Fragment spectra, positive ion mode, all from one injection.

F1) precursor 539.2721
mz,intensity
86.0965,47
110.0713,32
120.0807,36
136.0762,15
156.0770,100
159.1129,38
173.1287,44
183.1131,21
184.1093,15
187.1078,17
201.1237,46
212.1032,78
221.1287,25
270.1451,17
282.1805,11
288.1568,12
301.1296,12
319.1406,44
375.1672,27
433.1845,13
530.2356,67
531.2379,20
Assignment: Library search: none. No confident formula. Small ions: 173.1287 C8H17N2O2+, 159.1129 C7H15N2O2+, 156.0770 C6H10N3O2+, 136.0762 C8H10NO+, 120.0807 C8H10N+, 110.0713 C5H8N3+, 86.0965 C5H12N+. tR 3.9 min.

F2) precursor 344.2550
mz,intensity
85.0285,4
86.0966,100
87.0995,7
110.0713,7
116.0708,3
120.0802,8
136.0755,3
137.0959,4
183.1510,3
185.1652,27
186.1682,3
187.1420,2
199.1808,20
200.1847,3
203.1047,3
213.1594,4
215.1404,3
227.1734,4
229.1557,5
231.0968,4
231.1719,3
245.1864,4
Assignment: Tentatively Leu-Val-Ile, CCC(C)C(NC(=O)C(NC(=O)C(N)CC(C)C)C(C)C)C(=O)O or a related isomer (C17H33N3O4, [M+H]+). Confidence 0.51. tR 3.9 min.
Annotated peaks: 85.0285: C4H5O2+; 86.0966: C5H12N+; 110.0713: C5H8N3+; 120.0802: C8H10N+; 137.0959: C9H13O+; 185.1652: C10H21N2O+ loss of C7H13NO3; 199.1808: C11H23N2O+ loss of C6H11NO3; 213.1594: C11H21N2O2+ loss of C6H13NO2; 229.1557: C11H21N2O3+ loss of C6H13NO; 245.1864: C12H25N2O3+ loss of C5H9NO

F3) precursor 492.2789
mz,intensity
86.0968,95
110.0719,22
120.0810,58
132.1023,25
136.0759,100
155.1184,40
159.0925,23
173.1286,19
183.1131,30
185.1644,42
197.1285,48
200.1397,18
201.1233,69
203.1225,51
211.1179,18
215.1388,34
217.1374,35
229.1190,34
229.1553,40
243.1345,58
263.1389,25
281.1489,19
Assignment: Best ion formula, uncertain: C22H39N5NaO6+. This spectrum alone may not be enough to confirm it. Confidence 0.57. tR 3.9 min.
Annotated peaks: 86.0968: C5H12N+; 110.0719: C5H8N3+; 120.0810: C8H10N+; 132.1023: C6H14NO2+; 136.0759: C8H10NO+; 155.1184: C8H15N2O+; 159.0925: C10H11N2+; 173.1286: C8H17N2O2+; 183.1131: C9H15N2O2+; 185.1644: C10H21N2O+; 197.1285: C10H17N2O2+; 200.1397: C9H18N3O2+; 201.1233: C9H17N2O3+; 211.1179: C8H19O6+; 215.1388: C10H19N2O3+; 229.1190: C10H17N2O4+; 229.1553: C11H21N2O3+; 243.1345: C11H19N2O4+; 263.1389: C14H19N2O3+; 281.1489: C14H21N2O4+

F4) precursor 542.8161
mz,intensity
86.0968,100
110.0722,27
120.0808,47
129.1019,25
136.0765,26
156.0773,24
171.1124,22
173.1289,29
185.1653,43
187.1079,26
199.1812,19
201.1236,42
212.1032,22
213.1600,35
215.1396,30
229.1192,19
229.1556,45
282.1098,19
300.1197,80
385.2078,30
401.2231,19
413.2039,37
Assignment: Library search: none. No confident formula. Small ions: 173.1289 C8H17N2O2+, 120.0808 C8H10N+, 86.0968 C5H12N+. tR 3.9 min.

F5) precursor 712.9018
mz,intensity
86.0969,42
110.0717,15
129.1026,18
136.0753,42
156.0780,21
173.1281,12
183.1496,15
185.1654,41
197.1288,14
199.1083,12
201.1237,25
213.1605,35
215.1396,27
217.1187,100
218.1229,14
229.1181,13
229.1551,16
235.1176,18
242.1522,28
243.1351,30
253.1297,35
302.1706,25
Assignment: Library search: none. No confident formula. Small ions: 129.1026 C6H13N2O+, 86.0969 C5H12N+. tR 3.9 min.

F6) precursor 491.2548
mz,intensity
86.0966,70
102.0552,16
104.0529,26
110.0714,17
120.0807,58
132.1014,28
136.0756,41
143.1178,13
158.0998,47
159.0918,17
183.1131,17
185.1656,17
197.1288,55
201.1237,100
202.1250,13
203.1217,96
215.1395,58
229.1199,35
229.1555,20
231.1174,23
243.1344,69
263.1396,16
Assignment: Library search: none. No confident formula. Small ions: 159.0918 C10H11N2+, 143.1178 C7H15N2O+, 136.0756 C8H10NO+, 120.0807 C8H10N+, 110.0714 C5H8N3+, 102.0552 C4H8NO2+, 86.0966 C5H12N+. tR 4.0 min.

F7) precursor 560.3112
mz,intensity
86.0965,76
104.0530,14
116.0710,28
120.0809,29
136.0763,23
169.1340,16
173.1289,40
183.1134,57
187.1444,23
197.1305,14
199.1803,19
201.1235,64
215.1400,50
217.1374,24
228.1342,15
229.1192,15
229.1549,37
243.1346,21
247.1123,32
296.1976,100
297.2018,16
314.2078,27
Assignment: Best ion formula, uncertain: C25H46N5O7S+. Confidence 0.69. tR 4.0 min.
Annotated peaks: 86.0965: C5H12N+; 104.0530: C4H10NS+; 116.0710: C5H10NO2+; 120.0809: C8H10N+; 136.0763: C8H10NO+; 169.1340: C9H17N2O+; 173.1289: C8H17N2O2+; 183.1134: C9H15N2O2+; 187.1444: C9H19N2O2+; 199.1803: C11H23N2O+; 201.1235: C9H17N2O3+; 215.1400: C10H19N2O3+; 217.1374: C10H21N2OS+; 228.1342: C10H18N3O3+; 229.1192: C10H17N2O4+; 229.1549: C11H21N2O3+; 243.1346: C11H19N2O4+; 296.1976: C15H26N3O3+; 314.2078: C15H28N3O4+

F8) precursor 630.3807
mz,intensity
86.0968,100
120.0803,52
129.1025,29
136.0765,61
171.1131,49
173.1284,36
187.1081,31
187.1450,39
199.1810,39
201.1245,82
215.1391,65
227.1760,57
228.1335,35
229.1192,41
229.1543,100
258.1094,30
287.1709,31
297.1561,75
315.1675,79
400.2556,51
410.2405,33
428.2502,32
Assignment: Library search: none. No confident formula. Small ions: 173.1284 C8H17N2O2+, 171.1131 C8H15N2O2+, 136.0765 C8H10NO+, 129.1025 C6H13N2O+, 120.0803 C8H10N+, 86.0968 C5H12N+. tR 4.0 min.

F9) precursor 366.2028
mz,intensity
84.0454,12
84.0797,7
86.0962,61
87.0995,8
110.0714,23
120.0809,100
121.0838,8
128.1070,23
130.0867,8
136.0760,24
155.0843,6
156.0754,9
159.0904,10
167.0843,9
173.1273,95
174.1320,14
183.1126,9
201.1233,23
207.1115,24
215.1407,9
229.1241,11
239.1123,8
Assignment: Ion C18H28N3O5+, likely [M+H]+ of C18H27N3O5; structure open. Class: Polypeptides. A better scan would help confirm this. Confidence 0.93. tR 4.0 min.
Ranked candidates for C18H27N3O5 [M+H]+: 0.19 Leu-Ser-Phe, CC(C)CC(N)C(=O)NC(CO)C(=O)NC(Cc1ccccc1)C(=O)O; 0.08 Ile-Ser-Phe, CCC(C)C(N)C(=O)NC(CO)C(=O)NC(Cc1ccccc1)C(=O)O; 0.73 none of these
Annotated peaks: 84.0454: C4H6NO+; 86.0962: C5H12N+; 110.0714: C5H8N3+; 120.0809: C8H10N+; 128.1070: C7H14NO+; 130.0867: C6H12NO2+; 136.0760: C8H10NO+; 183.1126: C9H15N2O2+ loss of C9H13NO3; 201.1233: C9H17N2O3+ loss of C9H11NO2

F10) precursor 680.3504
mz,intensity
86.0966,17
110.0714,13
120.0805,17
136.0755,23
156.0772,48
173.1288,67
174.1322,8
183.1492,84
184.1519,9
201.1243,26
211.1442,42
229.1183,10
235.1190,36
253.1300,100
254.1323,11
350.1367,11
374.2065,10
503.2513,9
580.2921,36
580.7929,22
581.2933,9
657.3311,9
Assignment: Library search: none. No confident formula. Small ions: 173.1288 C8H17N2O2+, 136.0755 C8H10NO+, 120.0805 C8H10N+, 110.0714 C5H8N3+, 86.0966 C5H12N+. tR 4.0 min.

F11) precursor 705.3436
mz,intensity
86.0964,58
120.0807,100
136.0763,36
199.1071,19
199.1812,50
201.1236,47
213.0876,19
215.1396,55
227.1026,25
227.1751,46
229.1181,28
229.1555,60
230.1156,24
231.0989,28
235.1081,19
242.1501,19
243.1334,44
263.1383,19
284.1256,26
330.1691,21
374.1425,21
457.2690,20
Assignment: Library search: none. No confident formula. Small ions: 136.0763 C8H10NO+, 120.0807 C8H10N+, 86.0964 C5H12N+. tR 4.0 min.

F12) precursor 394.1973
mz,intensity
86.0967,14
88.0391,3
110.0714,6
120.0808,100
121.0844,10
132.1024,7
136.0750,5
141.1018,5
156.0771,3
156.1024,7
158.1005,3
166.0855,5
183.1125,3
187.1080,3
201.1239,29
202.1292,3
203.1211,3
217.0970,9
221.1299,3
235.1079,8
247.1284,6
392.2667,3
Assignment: Ion C19H28N3O6+, likely [M+H]+ of C19H27N3O6; structure open. Class: Polypeptides. Confidence 0.96. tR 4.0 min.
Ranked candidates for C19H27N3O6 [M+H]+: 0.19 Phe-Asp-Ile, CCC(C)C(NC(=O)C(CC(=O)O)NC(=O)C(N)Cc1ccccc1)C(=O)O; 0.13 Phe-Asp-Leu, CC(C)CC(NC(=O)C(CC(=O)O)NC(=O)C(N)Cc1ccccc1)C(=O)O; 0.68 none of these
Annotated peaks: 86.0967: C5H12N+; 110.0714: C5H8N3+; 120.0808: C8H10N+; 132.1024: C6H14NO2+; 136.0750: C8H10NO+; 141.1018: C7H13N2O+; 156.1024: C8H14NO2+; 166.0855: C9H12NO2+; 201.1239: C9H17N2O3+ loss of C10H11NO3; 217.0970: C12H13N2O2+ loss of C7H15NO4; 235.1079: C12H15N2O3+ loss of C7H13NO3; 247.1284: C10H19N2O5+ loss of C9H9NO

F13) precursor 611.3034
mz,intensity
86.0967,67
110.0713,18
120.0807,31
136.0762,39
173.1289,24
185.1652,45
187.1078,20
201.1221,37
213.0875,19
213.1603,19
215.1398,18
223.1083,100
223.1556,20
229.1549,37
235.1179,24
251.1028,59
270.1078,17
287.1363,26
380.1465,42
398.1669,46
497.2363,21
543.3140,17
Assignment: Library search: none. No confident formula. Small ions: 173.1289 C8H17N2O2+, 136.0762 C8H10NO+, 120.0807 C8H10N+, 110.0713 C5H8N3+, 86.0967 C5H12N+. tR 4.0 min.

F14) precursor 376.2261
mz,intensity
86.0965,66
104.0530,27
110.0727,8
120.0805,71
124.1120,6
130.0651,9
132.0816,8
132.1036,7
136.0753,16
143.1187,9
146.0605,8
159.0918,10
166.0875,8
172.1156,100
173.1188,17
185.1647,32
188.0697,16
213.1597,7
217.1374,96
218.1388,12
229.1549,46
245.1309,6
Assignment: Ion C17H34N3O4S+, likely [M+H]+ of C17H33N3O4S; structure open. A better scan would help confirm this. Confidence 0.79. tR 4.1 min.
Annotated peaks: 86.0965: C5H12N+; 104.0530: C4H10NS+; 120.0805: C8H10N+; 124.1120: C8H14N+; 130.0651: C9H8N+; 132.0816: C9H10N+; 136.0753: C8H10NO+; 143.1187: C7H15N2O+; 146.0605: C9H8NO+; 159.0918: C10H11N2+; 172.1156: C9H18NS+; 185.1647: C10H21N2O+ loss of C7H13NO3S; 213.1597: C11H21N2O2+ loss of C6H13NO2S; 217.1374: C10H21N2OS+ loss of C7H13NO3; 229.1549: C11H21N2O3+ loss of C6H13NOS

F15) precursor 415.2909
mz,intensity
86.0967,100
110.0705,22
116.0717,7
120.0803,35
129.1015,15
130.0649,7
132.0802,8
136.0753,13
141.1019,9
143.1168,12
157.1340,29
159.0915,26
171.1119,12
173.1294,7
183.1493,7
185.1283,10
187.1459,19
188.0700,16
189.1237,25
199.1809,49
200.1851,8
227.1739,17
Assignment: Best ion formula, uncertain: C20H39N4O5+. Confidence 0.65. tR 4.1 min.
Annotated peaks: 86.0967: C5H12N+; 110.0705: C5H8N3+; 116.0717: C5H10NO2+; 120.0803: C8H10N+; 129.1015: C6H13N2O+; 130.0649: C9H8N+; 132.0802: C9H10N+; 136.0753: C8H10NO+; 141.1019: C7H13N2O+; 157.1340: C8H17N2O+; 159.0915: C10H11N2+; 173.1294: C8H17N2O2+; 183.1493: C10H19N2O+; 185.1283: C9H17N2O2+; 188.0700: C11H10NO2+; 189.1237: C8H17N2O3+; 199.1809: C11H23N2O+

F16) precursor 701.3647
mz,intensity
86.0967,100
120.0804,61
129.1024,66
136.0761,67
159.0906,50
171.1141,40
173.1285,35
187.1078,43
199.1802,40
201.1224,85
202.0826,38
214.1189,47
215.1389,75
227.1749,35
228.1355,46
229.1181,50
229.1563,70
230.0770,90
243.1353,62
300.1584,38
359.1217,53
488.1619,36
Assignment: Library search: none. No confident formula. Small ions: 173.1285 C8H17N2O2+, 136.0761 C8H10NO+, 129.1024 C6H13N2O+, 120.0804 C8H10N+, 86.0967 C5H12N+. tR 4.1 min.

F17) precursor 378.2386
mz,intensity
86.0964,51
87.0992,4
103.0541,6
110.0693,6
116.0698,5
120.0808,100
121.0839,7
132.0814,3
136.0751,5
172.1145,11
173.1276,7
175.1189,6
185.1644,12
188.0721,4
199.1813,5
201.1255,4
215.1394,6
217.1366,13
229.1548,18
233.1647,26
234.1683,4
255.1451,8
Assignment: Tentatively Phe-Leu-Val, CC(C)CC(NC(=O)C(N)Cc1ccccc1)C(=O)NC(C(=O)O)C(C)C or a related isomer (C20H31N3O4, [M+H]+). Confidence 0.52. tR 4.1 min.
Annotated peaks: 86.0964: C5H12N+; 103.0541: C8H7+; 116.0698: C5H10NO2+; 120.0808: C8H10N+; 136.0751: C8H10NO+; 185.1644: C10H21N2O+ loss of C10H11NO3; 199.1813: C11H23N2O+ loss of C9H9NO3; 215.1394: C10H19N2O3+ loss of C10H13NO; 229.1548: C11H21N2O3+ loss of C9H11NO; 233.1647: C14H21N2O+ loss of C6H11NO3

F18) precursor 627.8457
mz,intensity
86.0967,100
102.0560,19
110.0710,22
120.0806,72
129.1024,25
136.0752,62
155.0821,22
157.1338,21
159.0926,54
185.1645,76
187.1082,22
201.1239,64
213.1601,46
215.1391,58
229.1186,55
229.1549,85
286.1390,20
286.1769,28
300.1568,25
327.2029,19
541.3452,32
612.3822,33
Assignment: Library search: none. No confident formula. Small ions: 157.1338 C8H17N2O+, 155.0821 C7H11N2O2+, 129.1024 C6H13N2O+, 120.0806 C8H10N+, 110.0710 C5H8N3+, 86.0967 C5H12N+. tR 4.1 min.

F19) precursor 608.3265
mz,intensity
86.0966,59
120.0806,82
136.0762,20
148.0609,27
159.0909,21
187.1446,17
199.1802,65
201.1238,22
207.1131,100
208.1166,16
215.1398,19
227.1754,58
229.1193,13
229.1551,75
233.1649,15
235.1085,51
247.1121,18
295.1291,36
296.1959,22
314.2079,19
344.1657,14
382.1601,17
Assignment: Best ion formula, uncertain: C27H47N5NaO9+. This ion alone may not settle the call. Confidence 0.81. tR 4.1 min.
Annotated peaks: 86.0966: C5H12N+; 120.0806: C8H10N+; 136.0762: C8H10NO+; 148.0609: C5H10NO4+; 159.0909: C10H11N2+; 187.1446: C9H19N2O2+; 199.1802: C11H23N2O+; 201.1238: C9H17N2O3+; 207.1131: C11H15N2O2+; 227.1754: C12H23N2O2+; 229.1551: C11H21N2O3+; 233.1649: C14H21N2O+; 247.1121: C18H15O+; 295.1291: C14H19N2O5+; 314.2079: C15H28N3O4+; 344.1657: C11H26N3O9+

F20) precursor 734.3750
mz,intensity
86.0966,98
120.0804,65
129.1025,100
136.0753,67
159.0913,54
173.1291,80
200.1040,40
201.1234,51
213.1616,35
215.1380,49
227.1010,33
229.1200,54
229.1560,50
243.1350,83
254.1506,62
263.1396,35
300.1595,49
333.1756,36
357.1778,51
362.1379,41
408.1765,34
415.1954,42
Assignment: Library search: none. No confident formula. Small ions: 159.0913 C10H11N2+, 129.1025 C6H13N2O+, 120.0804 C8H10N+, 86.0966 C5H12N+. tR 4.1 min.

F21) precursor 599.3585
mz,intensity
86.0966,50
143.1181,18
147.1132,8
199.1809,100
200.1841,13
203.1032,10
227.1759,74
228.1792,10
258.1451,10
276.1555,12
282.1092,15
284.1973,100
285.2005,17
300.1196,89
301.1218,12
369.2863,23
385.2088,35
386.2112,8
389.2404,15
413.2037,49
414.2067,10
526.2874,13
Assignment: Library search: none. No confident formula. Small ions: 147.1132 C6H15N2O2+, 143.1181 C7H15N2O+, 86.0966 C5H12N+. tR 4.1 min.

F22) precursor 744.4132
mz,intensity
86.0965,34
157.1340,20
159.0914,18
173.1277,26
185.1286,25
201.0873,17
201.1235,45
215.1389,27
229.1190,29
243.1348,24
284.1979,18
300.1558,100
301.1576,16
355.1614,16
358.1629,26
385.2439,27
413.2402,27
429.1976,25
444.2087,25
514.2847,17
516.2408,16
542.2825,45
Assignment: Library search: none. No confident formula. Small ions: 159.0914 C10H11N2+, 157.1340 C8H17N2O+, 86.0965 C5H12N+. tR 4.1 min.

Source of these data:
Species: Kyphosus
Mass spectrometer: maXis
Preparation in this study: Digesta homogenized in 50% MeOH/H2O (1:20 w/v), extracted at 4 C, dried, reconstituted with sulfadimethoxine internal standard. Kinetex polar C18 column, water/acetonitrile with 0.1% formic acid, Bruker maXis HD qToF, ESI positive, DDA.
Run details: extract: 50% MeOH/H2O; method: polar C18, ESI positive, DDA, maXis HD; gut section: midgut 3; material: gut digesta
Data set: Fishgut Samples from Kona June 2019
